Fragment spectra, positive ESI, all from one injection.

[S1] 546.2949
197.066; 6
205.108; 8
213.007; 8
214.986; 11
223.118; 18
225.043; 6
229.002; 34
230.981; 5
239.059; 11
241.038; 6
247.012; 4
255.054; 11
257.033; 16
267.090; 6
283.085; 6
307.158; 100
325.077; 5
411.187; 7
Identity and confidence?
Tentative formulas, best first: C23H48NO11S+ (94% of fragment height). Assuming C23H48NO11S+: main product ions: 411.187 C17H31O11+, 307.158 C14H27O5S+, 283.085 C10H19O7S+, 267.090 C10H19O6S+, 257.033 C7H13O8S+, 255.054 C8H15O7S+, 239.059 C8H15O6S+, 230.981 C4H7O9S+, 229.002 C5H9O8S+, 225.043 C7H13O6S+, 223.118 C9H19O6+, 214.986 C4H7O8S+, 213.007 C5H9O7S+, 205.108 C9H17O5+, 197.066 C6H13O7+. tR 8.7 min.

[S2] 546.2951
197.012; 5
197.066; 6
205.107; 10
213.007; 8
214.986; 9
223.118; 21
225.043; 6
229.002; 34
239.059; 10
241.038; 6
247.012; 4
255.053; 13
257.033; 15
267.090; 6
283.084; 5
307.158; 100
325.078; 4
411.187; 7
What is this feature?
Tentative formulas, best first: C23H48NO11S+ (94% of fragment height). The first would be C23H44O11S as [M+NH4]+. Assuming C23H48NO11S+: assigned ions: 411.187 C17H31O11+, 307.158 C14H27O5S+, 283.084 C10H19O7S+, 267.090 C10H19O6S+, 257.033 C7H13O8S+, 255.053 C8H15O7S+, 247.012 C5H11O9S+, 241.038 C7H13O7S+, 239.059 C8H15O6S+, 229.002 C5H9O8S+, 225.043 C7H13O6S+, 223.118 C9H19O6+, 214.986 C4H7O8S+, 213.007 C5H9O7S+, 205.107 C9H17O5+, 197.066 C6H13O7+, 197.012 C5H9O6S+. tR 9.5 min.

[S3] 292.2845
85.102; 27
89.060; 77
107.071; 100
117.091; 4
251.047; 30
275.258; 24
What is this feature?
Tentatively 2-(2-dodecoxyethoxy)ethanol, CCCCCCCCCCCCOCCOCCO or a related isomer (C16H34O3, [M+NH4]+). Class: Organooxygen compounds. tR 8.3 min.
Candidates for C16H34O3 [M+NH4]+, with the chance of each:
- 2-(2-dodecoxyethoxy)ethanol, CCCCCCCCCCCCOCCOCCO 53%
- 2-[2-(10-methylundecoxy)ethoxy]ethanol, CC(C)CCCCCCCCCOCCOCCO 4%
- 2-[2-(9-methylundecoxy)ethoxy]ethanol, CCC(C)CCCCCCCCOCCOCCO 3%
- something else 40%
Annotated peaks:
- m/z 85.102 C6H13+
- m/z 107.071 C4H11O3+
- m/z 117.091 C6H13O2+
- m/z 275.258 C16H35O3+

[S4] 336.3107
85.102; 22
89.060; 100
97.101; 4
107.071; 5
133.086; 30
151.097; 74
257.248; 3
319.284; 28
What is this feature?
[M+NH4]+ of C18H38O4; probably Triethylene Glycol Monododecyl Ether, CCCCCCCCCCCCOCCOCCOCCO or a near isomer. tR 8.3 min.
Candidates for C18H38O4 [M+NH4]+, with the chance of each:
- Triethylene Glycol Monododecyl Ether, CCCCCCCCCCCCOCCOCCOCCO 72%
- 2-[2-[2-(10-methylundecoxy)ethoxy]ethoxy]ethanol, CC(C)CCCCCCCCCOCCOCCOCCO 6%
- 2-[2-[2-(3-methylundecoxy)ethoxy]ethoxy]ethanol, CCCCCCCCC(C)CCOCCOCCOCCO 5%
- 2-[2-[2-(9-methylundecoxy)ethoxy]ethoxy]ethanol, CCC(C)CCCCCCCCOCCOCCOCCO 4%
- 2-[2-[2-(5-methylundecoxy)ethoxy]ethoxy]ethanol, CCCCCCC(C)CCCCOCCOCCOCCO 3%
- something else 10%
Annotated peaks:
- m/z 85.102 C6H13+
- m/z 107.071 C4H11O3+
- m/z 151.097 C6H15O4+
- m/z 319.284 C18H39O4+

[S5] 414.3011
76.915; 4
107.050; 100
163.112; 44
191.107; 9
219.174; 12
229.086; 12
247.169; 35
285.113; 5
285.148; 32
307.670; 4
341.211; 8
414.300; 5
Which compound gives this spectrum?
C26H40NO3+; most likely C26H36O3 as [M+NH4]+. No structure assigned. tR 8.4 min.
Annotated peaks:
- m/z 107.050 C7H7O+
- m/z 163.112 C11H15O+
- m/z 191.107 C12H15O2+
- m/z 219.174 C15H23O+
- m/z 229.086 C14H13O3+
- m/z 247.169 C16H23O2+
- m/z 285.148 C18H21O3+
- m/z 341.211 C22H29O3+
- m/z 414.300 C26H40NO3+ precursor

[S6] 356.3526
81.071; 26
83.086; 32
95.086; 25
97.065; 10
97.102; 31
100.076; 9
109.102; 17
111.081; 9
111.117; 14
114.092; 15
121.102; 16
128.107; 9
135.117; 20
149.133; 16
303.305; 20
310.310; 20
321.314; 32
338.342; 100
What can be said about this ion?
C22H46NO2+; most likely C22H45NO2 as [M+H]+. No structure assigned. tR 8.5 min.
Annotated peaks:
- m/z 81.071 C6H9+
- m/z 83.086 C6H11+
- m/z 95.086 C7H11+
- m/z 97.065 C6H9O+
- m/z 97.102 C7H13+
- m/z 100.076 C5H10NO+
- m/z 109.102 C8H13+
- m/z 111.081 C7H11O+
- m/z 111.117 C8H15+
- m/z 114.092 C6H12NO+
- m/z 121.102 C9H13+
- m/z 128.107 C7H14NO+
- m/z 135.117 C10H15+
- m/z 149.133 C11H17+
- m/z 303.305 C22H39+
- m/z 310.310 C20H40NO+
- m/z 338.342 C22H44NO+

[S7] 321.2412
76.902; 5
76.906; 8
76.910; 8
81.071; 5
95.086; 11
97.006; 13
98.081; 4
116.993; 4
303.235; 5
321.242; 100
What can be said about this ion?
Best ion formula, uncertain: C18H34NaO3+. Another ion of the same compound would help confirm this. tR 8.3 min.

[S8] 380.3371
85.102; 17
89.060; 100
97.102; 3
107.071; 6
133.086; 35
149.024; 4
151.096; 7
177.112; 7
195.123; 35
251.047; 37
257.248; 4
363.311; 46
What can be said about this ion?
[M+NH4]+ of C20H42O5; probably 3,6,9,12-Tetraoxatetracosan-1-ol, CCCCCCCCCCCCOCCOCCOCCOCCO or a near isomer. Class: Organooxygen compounds. tR 8.3 min.
Candidates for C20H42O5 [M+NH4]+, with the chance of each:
- 3,6,9,12-Tetraoxatetracosan-1-ol, CCCCCCCCCCCCOCCOCCOCCOCCO 72%
- 2-[2-[2-[2-(5-methylundecoxy)ethoxy]ethoxy]ethoxy]ethanol, CCCCCCC(C)CCCCOCCOCCOCCOCCO 3%
- something else 25%
Annotated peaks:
- m/z 85.102 C6H13+
- m/z 107.071 C4H11O3+
- m/z 151.096 C6H15O4+
- m/z 195.123 C8H19O5+
- m/z 363.311 C20H43O5+

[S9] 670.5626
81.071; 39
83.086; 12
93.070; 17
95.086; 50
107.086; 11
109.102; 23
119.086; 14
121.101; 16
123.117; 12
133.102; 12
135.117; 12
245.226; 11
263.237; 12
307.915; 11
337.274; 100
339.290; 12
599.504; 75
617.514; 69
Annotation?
C39H76NO7+; most likely C39H72O7 as [M+NH4]+. No structure assigned. tR 9.6 min.
Annotated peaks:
- m/z 81.071 C6H9+
- m/z 83.086 C6H11+
- m/z 93.070 C7H9+
- m/z 95.086 C7H11+
- m/z 107.086 C8H11+
- m/z 109.102 C8H13+
- m/z 119.086 C9H11+
- m/z 121.101 C9H13+
- m/z 123.117 C9H15+
- m/z 133.102 C10H13+
- m/z 135.117 C10H15+
- m/z 263.237 C18H31O+
- m/z 337.274 C21H37O3+
- m/z 339.290 C21H39O3+
- m/z 599.504 C39H67O4+
- m/z 617.514 C39H69O5+

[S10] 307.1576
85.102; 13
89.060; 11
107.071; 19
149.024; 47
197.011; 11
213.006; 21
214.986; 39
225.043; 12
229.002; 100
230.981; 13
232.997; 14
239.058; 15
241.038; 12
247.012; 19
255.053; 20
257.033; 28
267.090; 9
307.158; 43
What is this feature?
Small ions: 107.071 C4H11O3+, 89.060 C4H9O2+, 85.102 C6H13+. tR 8.3 min.

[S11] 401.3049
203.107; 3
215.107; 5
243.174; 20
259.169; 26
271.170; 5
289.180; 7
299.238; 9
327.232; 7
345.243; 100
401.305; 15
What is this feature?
C26H41O3+; most likely C26H40O3 as [M+H]+. No structure assigned. tR 8.8 min.
Annotated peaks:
- m/z 215.107 C14H15O2+
- m/z 243.174 C17H23O+
- m/z 259.169 C17H23O2+
- m/z 271.170 C18H23O2+
- m/z 289.180 C18H25O3+
- m/z 299.238 C21H31O+
- m/z 327.232 C22H31O2+
- m/z 345.243 C22H33O3+
- m/z 401.305 C26H41O3+ precursor

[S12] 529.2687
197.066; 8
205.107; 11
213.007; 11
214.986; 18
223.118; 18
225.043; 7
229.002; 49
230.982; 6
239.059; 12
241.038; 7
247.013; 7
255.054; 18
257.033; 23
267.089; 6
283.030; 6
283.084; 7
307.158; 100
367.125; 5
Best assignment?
Tentative formulas, best first: C23H45O11S+ (97% of fragment height). tR 9.0 min.

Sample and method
MS platform: Q Exactive
Method: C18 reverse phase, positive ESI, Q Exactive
Run type: blank
Study: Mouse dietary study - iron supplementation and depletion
Tags: Dietary study, iron, metals
Accession: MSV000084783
